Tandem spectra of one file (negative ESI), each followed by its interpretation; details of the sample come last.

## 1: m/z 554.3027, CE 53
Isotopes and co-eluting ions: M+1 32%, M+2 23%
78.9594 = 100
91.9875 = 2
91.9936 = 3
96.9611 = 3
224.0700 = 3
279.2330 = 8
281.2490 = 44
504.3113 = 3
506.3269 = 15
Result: A weak lead: LPC 18:2, C26H50NO7P, [M+Cl]-. This scan alone may not settle the call. Confidence 0.66. Observed at 9.0 min.
Annotated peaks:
- 279.2330 C18H31O2-
- 281.2490 C18H33O2-

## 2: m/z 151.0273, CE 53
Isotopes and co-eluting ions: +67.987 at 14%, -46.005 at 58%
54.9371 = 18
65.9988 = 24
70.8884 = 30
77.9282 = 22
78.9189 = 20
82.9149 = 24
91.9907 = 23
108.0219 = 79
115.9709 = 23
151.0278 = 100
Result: Reads as inorganic or metal-containing ion. Confidence 0.65. Observed at 17.4 min.

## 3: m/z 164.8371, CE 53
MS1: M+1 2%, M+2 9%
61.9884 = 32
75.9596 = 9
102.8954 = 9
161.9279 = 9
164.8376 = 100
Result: Reads as inorganic or metal-containing ion. Confidence 0.65. Observed at 32.1 min.

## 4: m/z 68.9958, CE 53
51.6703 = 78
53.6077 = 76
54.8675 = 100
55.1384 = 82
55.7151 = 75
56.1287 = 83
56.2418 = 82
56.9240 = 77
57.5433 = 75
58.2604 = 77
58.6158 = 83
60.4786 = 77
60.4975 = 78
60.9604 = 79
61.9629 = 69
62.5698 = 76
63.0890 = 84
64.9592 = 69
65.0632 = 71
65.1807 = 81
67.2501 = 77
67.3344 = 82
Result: Reads as inorganic or metal-containing ion. Confidence 0.65. Observed at 19.4 min.

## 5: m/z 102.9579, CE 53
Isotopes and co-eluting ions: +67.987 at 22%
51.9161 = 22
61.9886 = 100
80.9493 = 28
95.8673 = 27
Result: Reads as inorganic or metal-containing ion. Confidence 0.65. Observed at 29.4 min.

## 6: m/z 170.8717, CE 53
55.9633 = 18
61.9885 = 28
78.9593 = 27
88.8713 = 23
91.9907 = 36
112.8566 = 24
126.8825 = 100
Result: Reads as inorganic or metal-containing ion. Confidence 0.80. The spectrum may be mixed. Observed at 27.4 min.

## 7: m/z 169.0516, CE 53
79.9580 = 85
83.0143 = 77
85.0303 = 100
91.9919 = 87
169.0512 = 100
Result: Tentative composition C8H9O4-. Confidence 0.85. Observed at 31.9 min.
Annotated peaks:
- 83.0143 C4H3O2- (C4H6O2 lost)
- 85.0303 C4H5O2- (C4H4O2 lost)
- 169.0512 C8H9O4- (precursor)

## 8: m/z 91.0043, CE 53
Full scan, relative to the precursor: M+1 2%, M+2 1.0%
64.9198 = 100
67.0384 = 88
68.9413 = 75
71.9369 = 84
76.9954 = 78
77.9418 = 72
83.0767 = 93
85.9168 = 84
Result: Reads as inorganic or metal-containing ion. Confidence 0.65. Observed at 18.2 min.

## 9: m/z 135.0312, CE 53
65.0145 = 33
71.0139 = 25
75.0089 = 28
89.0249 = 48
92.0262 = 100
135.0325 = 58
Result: Mass differences fit HNCO to 92.0262, CH2O2 to 89.0249. By mass alone: 89.0249 C3H5O3-, 75.0089 C2H3O3-, 71.0139 C3H3O2-. Commonly read as 89.0249 (lactate), though other structures fit. The spectrum may be mixed. Observed at 13.6 min.

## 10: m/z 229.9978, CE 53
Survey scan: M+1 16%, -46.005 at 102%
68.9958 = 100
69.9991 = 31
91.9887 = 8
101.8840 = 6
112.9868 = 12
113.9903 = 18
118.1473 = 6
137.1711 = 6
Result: Tentative composition C4H3F6O4-. What was isolated is the M+1 isotope of that ion. Confidence 0.54. Observed at 19.7 min.

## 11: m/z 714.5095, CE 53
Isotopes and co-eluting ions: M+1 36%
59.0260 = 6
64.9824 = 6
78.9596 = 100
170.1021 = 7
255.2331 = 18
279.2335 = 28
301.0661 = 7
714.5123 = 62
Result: Formula candidates: C39H73NO8P-, score 0.42. Observed at 6.7 min.

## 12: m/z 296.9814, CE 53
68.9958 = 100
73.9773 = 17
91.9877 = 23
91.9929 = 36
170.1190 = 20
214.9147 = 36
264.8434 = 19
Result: Tentative composition C5H4F6NaO6-. This ion alone may not settle the call. Observed at 17.0 min.

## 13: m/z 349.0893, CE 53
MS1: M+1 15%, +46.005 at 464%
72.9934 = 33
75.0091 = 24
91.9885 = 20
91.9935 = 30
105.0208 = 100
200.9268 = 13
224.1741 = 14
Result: By mass alone: 75.0091 C2H3O3-, 72.9934 C2HO3-. Observed at 5.1 min.

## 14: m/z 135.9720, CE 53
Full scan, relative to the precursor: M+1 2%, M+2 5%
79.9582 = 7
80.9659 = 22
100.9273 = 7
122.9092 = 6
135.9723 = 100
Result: Reads as inorganic or metal-containing ion. Confidence 0.65. Observed at 1.4 min.

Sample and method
Mass spectrometer: Thermo Q Exactive Orbitrap
Run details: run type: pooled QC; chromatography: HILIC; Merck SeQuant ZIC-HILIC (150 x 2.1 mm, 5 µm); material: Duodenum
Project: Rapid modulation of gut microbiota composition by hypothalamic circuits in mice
